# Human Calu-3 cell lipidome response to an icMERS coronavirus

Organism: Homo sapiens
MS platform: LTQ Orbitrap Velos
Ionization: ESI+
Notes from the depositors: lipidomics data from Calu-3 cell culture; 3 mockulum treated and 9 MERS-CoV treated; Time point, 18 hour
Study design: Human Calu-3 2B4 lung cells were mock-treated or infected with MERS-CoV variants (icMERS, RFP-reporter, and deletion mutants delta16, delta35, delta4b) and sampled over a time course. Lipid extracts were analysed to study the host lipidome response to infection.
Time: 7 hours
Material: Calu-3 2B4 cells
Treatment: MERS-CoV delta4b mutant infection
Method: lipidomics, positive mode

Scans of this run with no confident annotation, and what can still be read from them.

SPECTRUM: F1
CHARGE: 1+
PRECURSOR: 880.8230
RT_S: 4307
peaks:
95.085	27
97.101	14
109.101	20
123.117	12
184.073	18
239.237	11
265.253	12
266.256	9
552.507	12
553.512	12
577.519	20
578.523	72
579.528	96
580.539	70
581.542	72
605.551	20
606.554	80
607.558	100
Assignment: Tentative composition C55H108NO6+. The selected precursor is its M+2 isotope peak.

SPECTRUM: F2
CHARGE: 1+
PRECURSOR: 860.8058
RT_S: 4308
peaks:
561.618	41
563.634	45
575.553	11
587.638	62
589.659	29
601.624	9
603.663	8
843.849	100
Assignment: Tentative composition C55H106NO5+. This scan alone may not settle the call.

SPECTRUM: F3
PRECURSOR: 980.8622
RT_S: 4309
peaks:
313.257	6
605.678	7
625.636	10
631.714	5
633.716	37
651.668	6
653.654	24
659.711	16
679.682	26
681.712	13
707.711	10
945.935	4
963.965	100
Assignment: Tentative composition C63H114NO6+.

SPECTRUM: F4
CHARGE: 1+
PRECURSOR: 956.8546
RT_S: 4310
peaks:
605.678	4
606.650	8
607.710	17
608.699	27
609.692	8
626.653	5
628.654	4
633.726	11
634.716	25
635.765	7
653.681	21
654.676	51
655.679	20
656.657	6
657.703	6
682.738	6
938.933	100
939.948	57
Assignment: Tentative composition C61H112NO6+. The selected precursor is its M+2 isotope peak.

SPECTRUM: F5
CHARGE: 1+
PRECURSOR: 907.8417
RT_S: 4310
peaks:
577.596	10
578.632	25
579.627	32
580.630	13
603.647	7 (C42H83O+)
604.677	31 (C42H86N+)
605.670	61 (C41H85N2+)
606.660	87
607.638	100 (C41H83O2+)
608.624	46
632.670	14 (C43H86NO+)
633.669	25
634.669	13
889.933	17
890.918	22
Assignment: Tentative composition C56H111N2O6+. Another ion of the same compound would help confirm this. (p = 0.64)

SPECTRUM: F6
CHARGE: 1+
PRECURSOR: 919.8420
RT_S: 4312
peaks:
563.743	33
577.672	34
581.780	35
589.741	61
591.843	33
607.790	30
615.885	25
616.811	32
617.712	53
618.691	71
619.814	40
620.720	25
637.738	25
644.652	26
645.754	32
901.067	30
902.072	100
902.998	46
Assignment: Tentative composition C57H111N2O6+. Another ion of the same compound would help confirm this.

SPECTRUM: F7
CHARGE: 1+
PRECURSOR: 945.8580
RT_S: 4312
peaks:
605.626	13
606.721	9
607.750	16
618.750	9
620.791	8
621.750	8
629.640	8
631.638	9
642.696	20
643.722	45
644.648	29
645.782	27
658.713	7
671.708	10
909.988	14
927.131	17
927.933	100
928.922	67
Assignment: Tentative composition C59H113N2O6+. Another ion of the same compound would help confirm this.

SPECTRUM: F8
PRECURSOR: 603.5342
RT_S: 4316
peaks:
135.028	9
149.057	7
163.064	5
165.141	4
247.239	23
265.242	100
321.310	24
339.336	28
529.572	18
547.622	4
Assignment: Tentative composition C39H71O4+. Much of the strong signal is not assigned to this ion.

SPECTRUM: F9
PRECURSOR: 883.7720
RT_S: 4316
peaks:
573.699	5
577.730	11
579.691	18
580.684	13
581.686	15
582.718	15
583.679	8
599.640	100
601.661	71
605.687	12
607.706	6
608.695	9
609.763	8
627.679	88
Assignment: The ion is C55H104NaO6+. This scan alone may not settle the call.

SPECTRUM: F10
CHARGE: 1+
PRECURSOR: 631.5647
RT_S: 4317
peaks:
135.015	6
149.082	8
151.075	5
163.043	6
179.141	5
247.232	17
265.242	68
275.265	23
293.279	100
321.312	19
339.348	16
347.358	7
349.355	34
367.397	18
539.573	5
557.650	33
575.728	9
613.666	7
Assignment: Tentative composition C41H75O4+. This scan alone may not settle the call. Much of the strong signal is not assigned to this ion.

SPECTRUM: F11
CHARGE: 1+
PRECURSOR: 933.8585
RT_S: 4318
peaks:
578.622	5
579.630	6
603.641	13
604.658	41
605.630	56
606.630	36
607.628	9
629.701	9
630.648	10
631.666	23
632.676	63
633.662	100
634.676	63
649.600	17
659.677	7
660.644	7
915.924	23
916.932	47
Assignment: Tentative composition C58H113N2O6+. This scan alone may not settle the call.

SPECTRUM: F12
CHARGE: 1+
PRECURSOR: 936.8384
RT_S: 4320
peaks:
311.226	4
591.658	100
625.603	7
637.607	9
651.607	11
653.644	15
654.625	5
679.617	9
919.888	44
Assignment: Tentative composition C61H110NO5+. This scan alone may not settle the call.

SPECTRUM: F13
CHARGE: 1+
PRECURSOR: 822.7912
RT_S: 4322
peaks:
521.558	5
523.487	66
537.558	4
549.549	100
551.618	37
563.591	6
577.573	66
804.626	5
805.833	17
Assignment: Tentative composition C52H104NO5+.

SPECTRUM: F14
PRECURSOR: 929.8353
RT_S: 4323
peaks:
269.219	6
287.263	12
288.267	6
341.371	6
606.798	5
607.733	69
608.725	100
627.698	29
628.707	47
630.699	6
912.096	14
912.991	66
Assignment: Tentative composition C59H110NO6+. The selected precursor is its M+1 isotope peak.

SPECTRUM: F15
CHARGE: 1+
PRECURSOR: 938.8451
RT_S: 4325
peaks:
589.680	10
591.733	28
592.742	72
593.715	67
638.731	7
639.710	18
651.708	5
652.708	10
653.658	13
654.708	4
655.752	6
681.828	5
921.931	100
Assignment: Tentative composition C61H110NO5+. The selected precursor is its M+2 isotope peak.

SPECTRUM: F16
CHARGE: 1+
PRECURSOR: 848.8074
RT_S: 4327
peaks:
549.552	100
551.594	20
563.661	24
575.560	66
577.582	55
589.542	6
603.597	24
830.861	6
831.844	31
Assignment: Tentative composition C54H106NO5+. This scan alone may not settle the call.

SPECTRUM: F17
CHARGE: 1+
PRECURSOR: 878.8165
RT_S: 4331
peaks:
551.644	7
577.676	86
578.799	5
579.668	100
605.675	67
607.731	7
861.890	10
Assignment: Tentative composition C55H108NO6+.

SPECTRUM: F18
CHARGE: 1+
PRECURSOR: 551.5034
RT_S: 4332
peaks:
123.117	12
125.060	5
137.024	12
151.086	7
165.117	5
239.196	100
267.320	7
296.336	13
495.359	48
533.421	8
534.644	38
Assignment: Tentative composition C35H67O4+. This scan alone may not settle the call.

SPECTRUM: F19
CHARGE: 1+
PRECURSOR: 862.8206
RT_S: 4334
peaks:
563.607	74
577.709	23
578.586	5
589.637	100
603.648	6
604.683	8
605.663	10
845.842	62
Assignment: Tentative composition C55H108NO5+. This scan alone may not settle the call.

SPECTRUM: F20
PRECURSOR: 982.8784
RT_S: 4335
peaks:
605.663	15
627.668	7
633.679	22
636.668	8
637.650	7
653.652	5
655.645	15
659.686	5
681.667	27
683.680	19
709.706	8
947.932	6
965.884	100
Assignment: Tentative composition C63H116NO6+.

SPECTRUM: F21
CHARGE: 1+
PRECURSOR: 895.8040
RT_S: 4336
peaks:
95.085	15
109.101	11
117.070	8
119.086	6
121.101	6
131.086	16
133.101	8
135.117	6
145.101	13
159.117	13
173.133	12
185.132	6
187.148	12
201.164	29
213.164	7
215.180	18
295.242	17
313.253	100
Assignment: Fragments with one fitting formula: 173.133 C13H17+, 159.117 C12H15+, 145.101 C11H13+, 135.117 C10H15+, 133.101 C10H13+, 131.086 C10H11+, 121.101 C9H13+, 119.086 C9H11+, 117.070 C9H9+, 109.101 C8H13+, 95.085 C7H11+. No formula scored well. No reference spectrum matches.

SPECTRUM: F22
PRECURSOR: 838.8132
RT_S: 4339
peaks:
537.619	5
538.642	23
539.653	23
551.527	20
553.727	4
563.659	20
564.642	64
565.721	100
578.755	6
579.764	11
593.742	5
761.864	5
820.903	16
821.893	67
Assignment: Tentative composition C53H106NO5+. The selected precursor is its M+2 isotope peak.

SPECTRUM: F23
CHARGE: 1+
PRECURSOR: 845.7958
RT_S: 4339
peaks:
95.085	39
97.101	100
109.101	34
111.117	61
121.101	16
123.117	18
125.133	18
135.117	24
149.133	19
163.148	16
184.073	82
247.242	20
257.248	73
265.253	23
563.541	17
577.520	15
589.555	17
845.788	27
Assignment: Fragments with one fitting formula: 163.148 C12H19+, 149.133 C11H17+, 135.117 C10H15+, 125.133 C9H17+, 123.117 C9H15+, 121.101 C9H13+, 111.117 C8H15+, 109.101 C8H13+, 97.101 C7H13+, 95.085 C7H11+. No formula scored well. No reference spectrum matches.

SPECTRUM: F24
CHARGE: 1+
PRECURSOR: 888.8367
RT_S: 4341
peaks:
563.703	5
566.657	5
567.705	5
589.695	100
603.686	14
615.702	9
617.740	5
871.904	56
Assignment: Tentative composition C57H110NO5+. This scan alone may not settle the call.

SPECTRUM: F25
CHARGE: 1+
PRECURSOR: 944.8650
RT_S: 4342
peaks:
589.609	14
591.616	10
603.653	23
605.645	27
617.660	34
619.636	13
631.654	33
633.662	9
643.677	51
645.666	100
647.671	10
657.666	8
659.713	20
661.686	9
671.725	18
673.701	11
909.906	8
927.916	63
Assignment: Tentative composition C60H114NO6+.
